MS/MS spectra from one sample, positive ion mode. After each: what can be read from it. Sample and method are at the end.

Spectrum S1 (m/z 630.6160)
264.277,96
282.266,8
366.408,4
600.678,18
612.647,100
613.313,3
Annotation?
Composition C42H80NO2+; not identified further. This scan alone may not settle the call. Much of the strong signal is not assigned to this ion. tR 63.7 min.

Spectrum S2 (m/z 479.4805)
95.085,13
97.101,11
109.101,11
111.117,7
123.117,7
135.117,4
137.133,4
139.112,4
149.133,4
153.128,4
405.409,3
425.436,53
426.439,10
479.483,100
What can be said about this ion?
Tentative composition C32H63O2+. Confidence 0.58. tR 63.7 min.
Fragment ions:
  m/z 95.085 C7H11+
  m/z 97.101 C7H13+
  m/z 109.101 C8H13+
  m/z 111.117 C8H15+
  m/z 123.117 C9H15+
  m/z 135.117 C10H15+
  m/z 137.133 C10H17+
  m/z 139.112 C9H15O+
  m/z 149.133 C11H17+
  m/z 153.128 C10H17O+
  m/z 405.409 C28H53O+
  m/z 425.436 C28H57O2+
  m/z 479.483 C32H63O2+ precursor

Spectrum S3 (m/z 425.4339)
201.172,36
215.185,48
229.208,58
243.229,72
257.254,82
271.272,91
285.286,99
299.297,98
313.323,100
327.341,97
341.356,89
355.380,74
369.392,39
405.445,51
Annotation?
Tentative composition C28H57O2+. Much of the strong signal is not assigned to this ion. tR 63.7 min.

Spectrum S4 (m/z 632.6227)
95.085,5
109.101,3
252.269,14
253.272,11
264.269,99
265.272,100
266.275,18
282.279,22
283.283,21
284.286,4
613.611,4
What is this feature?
Tentative composition C42H80NO2+. What was isolated is the M+2 isotope of that ion. tR 63.8 min.

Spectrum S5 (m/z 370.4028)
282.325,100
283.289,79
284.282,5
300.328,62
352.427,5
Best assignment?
Composition C24H52NO+; not identified further. This scan alone may not settle the call. tR 63.8 min.

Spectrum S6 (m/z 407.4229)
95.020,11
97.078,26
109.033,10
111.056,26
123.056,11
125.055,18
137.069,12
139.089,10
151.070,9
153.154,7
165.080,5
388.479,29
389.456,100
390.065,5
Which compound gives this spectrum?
Composition C28H55O+; not identified further. This scan alone may not settle the call. Much of the strong signal is not assigned to this ion. tR 63.8 min.

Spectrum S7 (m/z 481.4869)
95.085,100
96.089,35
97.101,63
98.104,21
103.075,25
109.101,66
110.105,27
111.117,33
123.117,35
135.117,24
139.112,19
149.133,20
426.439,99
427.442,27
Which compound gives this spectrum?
Small ions: 149.133 C11H17+, 139.112 C9H15O+, 135.117 C10H15+, 123.117 C9H15+, 111.117 C8H15+, 109.101 C8H13+, 97.101 C7H13+, 95.085 C7H11+. tR 63.9 min.

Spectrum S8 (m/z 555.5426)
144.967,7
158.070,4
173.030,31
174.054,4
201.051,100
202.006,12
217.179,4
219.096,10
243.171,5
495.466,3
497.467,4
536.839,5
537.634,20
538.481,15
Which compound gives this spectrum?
Tentative composition C34H71N2O3+. This scan alone may not settle the call. tR 63.9 min.

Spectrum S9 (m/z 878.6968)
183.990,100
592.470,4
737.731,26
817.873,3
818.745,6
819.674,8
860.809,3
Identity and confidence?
Tentative composition C52H97NO7P+. Another ion of the same compound would help confirm this. Much of the strong signal is not assigned to this ion. tR 63.9 min.

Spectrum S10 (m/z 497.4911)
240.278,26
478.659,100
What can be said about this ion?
Tentative composition C32H65O3+. This scan alone may not settle the call. tR 64.0 min.

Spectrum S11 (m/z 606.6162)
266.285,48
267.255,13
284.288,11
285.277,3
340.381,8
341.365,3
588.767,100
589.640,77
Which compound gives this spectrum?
Composition C40H80NO2+; not identified further. This scan alone may not settle the call. Much of the strong signal is not assigned to this ion. tR 64.1 min.

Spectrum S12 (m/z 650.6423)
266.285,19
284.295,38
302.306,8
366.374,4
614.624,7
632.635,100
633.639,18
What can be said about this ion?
Tentatively the lipid Cer 42:1;O2 (C42H83NO3, [M+H]+). Confidence 0.67. tR 64.3 min.
Fragment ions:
  m/z 266.285 C18H36N+
  m/z 284.295 C18H38NO+
  m/z 302.306 C18H40NO2+
  m/z 614.624 C42H80NO+
  m/z 632.635 C42H82NO2+

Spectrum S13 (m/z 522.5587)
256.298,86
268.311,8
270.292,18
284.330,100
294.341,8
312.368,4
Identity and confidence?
Tentative composition C35H72NO+. Confidence 0.71. tR 64.3 min.
Candidates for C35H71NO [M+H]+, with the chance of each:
  N-heptadecyloctadecanamide, CCCCCCCCCCCCCCCCCNC(=O)CCCCCCCCCCCCCCCCC, p=0.30
  none of these, p=0.70
Fragment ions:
  m/z 284.330 C19H42N+

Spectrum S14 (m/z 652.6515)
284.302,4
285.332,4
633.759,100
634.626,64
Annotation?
Likely inorganic or metal-containing ion. Confidence 0.65. tR 64.4 min.

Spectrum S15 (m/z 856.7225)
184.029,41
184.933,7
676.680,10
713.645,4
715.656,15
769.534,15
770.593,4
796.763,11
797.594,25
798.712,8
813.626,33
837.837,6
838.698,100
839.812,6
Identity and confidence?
Tentative composition C50H98NO9+. This scan alone may not settle the call. Much of the strong signal is not assigned to this ion. tR 64.4 min.

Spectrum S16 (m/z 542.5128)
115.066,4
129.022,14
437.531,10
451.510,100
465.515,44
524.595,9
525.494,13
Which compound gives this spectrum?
Tentative composition C33H68NO4+. Confidence 0.75. tR 64.6 min.

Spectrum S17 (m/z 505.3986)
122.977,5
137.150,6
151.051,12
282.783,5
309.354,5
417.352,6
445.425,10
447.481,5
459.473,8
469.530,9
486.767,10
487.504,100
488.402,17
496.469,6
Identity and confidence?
Tentative composition C30H53N2O4+. This scan alone may not settle the call. tR 64.6 min.

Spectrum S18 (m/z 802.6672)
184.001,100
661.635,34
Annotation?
Tentative composition C46H93NO7P+. This scan alone may not settle the call. Confidence 0.71. tR 64.6 min.
Fragment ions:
  m/z 184.001 C3H7NO6P+

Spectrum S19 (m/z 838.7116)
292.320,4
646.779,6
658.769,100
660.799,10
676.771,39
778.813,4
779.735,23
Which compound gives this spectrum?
Composition C50H96NO8+; not identified further. This scan alone may not settle the call. Much of the strong signal is not assigned to this ion. tR 64.6 min.

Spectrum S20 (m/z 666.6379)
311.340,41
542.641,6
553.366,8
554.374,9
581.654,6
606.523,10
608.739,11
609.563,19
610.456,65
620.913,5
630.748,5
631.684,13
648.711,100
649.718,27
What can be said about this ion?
Tentative composition C42H84NO4+. Much of the strong signal is not assigned to this ion. tR 64.6 min.

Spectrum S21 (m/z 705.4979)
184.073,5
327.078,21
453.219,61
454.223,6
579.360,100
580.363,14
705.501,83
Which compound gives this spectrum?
Tentative composition C42H70N2NaO3S+. This scan alone may not settle the call. Confidence 0.70. tR 64.7 min.
Fragment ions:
  m/z 184.073 C10H11NNaO+
  m/z 453.219 C24H34N2NaO3S+
  m/z 579.360 C33H52N2NaO3S+
  m/z 705.501 C42H70N2NaO3S+ precursor

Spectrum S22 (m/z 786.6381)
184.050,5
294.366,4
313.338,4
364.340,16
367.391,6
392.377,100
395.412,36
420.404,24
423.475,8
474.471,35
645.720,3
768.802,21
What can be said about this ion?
Composition C45H89NO7P+; not identified further. This scan alone may not settle the call. Much of the strong signal is not assigned to this ion. tR 64.8 min.

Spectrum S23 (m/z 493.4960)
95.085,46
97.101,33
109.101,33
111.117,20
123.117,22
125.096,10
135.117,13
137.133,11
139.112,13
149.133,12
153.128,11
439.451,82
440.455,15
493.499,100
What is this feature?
Tentative composition C33H65O2+. This scan alone may not settle the call. Confidence 0.72. tR 64.9 min.
Fragment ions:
  m/z 95.085 C7H11+
  m/z 97.101 C7H13+
  m/z 109.101 C8H13+
  m/z 111.117 C8H15+
  m/z 123.117 C9H15+
  m/z 125.096 C8H13O+
  m/z 135.117 C10H15+
  m/z 137.133 C10H17+
  m/z 139.112 C9H15O+
  m/z 149.133 C11H17+
  m/z 153.128 C10H17O+
  m/z 439.451 C29H59O2+
  m/z 493.499 C33H65O2+ precursor

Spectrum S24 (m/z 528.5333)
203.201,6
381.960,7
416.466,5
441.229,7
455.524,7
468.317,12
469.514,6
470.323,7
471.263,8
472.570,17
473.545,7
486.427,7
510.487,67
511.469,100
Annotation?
Tentative composition C33H70NO3+. This scan alone may not settle the call. Much of the strong signal is not assigned to this ion. tR 64.9 min.

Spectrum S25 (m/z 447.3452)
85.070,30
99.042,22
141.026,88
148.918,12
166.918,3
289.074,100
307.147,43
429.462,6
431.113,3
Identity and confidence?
Tentative composition C28H47O4+. This scan alone may not settle the call. Much of the strong signal is not assigned to this ion. tR 65.0 min.

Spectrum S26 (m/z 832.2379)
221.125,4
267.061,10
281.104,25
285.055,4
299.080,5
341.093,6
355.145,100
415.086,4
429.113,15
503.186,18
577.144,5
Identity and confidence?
Likely siloxane background ion. This scan alone may not settle the call. Confidence 0.93. tR 65.1 min.

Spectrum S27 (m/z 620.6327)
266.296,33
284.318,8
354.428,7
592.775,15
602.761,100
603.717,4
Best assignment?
Composition C41H82NO2+; not identified further. This scan alone may not settle the call. Much of the strong signal is not assigned to this ion. tR 65.1 min.

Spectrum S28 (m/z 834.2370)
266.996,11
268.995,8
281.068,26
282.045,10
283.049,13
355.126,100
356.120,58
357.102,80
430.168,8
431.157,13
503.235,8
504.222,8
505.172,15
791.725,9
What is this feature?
Likely siloxane background ion. This scan alone may not settle the call. Confidence 0.93. tR 65.1 min.

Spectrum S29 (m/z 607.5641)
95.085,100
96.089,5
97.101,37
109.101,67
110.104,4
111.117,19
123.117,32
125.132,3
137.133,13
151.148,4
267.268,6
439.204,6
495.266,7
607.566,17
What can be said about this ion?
Composition C39H75O4+; not identified further. Likely class: Glycerolipids. Confidence 1.00. tR 65.2 min.
Fragment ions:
  m/z 95.085 C7H11+
  m/z 97.101 C7H13+
  m/z 109.101 C8H13+
  m/z 111.117 C8H15+
  m/z 123.117 C9H15+
  m/z 137.133 C10H17+
  m/z 151.148 C11H19+
  m/z 267.268 C18H35O+
  m/z 607.566 C39H75O4+ precursor

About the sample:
Sample origin: Homo sapiens
Mass spectrometer: LTQ Orbitrap Velos
Study design: Human Calu-3 2B4 lung cells were mock-treated or infected with MERS-CoV variants (icMERS, RFP-reporter, and deletion mutants delta16, delta35, delta4b) and sampled over a time course. Lipid extracts were analysed to study the host lipidome response to infection.
Treatment: MERS-CoV delta4b mutant infection
Material: Calu-3 2B4 cells
Time: 18 hours
Method: lipidomics, positive mode
Dataset: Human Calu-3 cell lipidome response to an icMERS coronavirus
